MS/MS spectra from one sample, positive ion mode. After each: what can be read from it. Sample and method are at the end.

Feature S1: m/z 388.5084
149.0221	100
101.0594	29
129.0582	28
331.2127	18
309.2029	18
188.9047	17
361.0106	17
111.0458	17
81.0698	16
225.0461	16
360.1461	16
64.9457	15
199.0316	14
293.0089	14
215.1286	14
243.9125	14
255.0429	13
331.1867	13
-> Low-mass fragments fit 81.0698 C6H9+. Observed at 4.9 min.

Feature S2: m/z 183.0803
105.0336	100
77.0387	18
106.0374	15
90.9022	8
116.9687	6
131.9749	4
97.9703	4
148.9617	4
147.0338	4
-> [M+H]+ of C13H10O; best candidate, uncertain: Benzophenone, O=C(c1ccccc1)c1ccccc1. A better scan would help confirm this. (p = 0.52). Observed at 5.7 min.
Fragment ions: 77.0387: C6H5+; 105.0336: C7H5O+ loss of C6H6
Candidates for C13H10O [M+H]+, with the chance of each: Benzophenone, O=C(c1ccccc1)c1ccccc1 (0.52); other (0.48)

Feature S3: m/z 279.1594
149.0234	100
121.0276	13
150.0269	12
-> [M+H]+ of C16H22O4; a weak lead is Dibutyl phthalate, CCCCOC(=O)c1ccccc1C(=O)OCCCC or something close to it. Class: Benzene and substituted derivatives. (p = 0.52). Observed at 7.0 min.
Fragment ions: 121.0276: C7H5O2+; 149.0234: C8H5O3+
Candidates for C16H22O4 [M+H]+, with the chance of each: Dibutyl phthalate, CCCCOC(=O)c1ccccc1C(=O)OCCCC (0.52); Diisobutyl phthalate, CC(C)COC(=O)c1ccccc1C(=O)OCC(C)C (0.15); MEHP, CCCCC(CC)COC(=O)c1ccccc1C(=O)O (0.03); other (0.30)

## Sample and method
Acquired on: maXis
Preparation in this study: 137 standards mixed equimolar at 10 uM, diluted 1:10 to 100 pM, injected in triplicate with washes; Bruker maXis, positive mode.
Run type: standard
Method: maXis, positive mode
Dose: 1nM
Material: 137 standards mixture
Study: 137 Standards maXis No Background Positive
Repository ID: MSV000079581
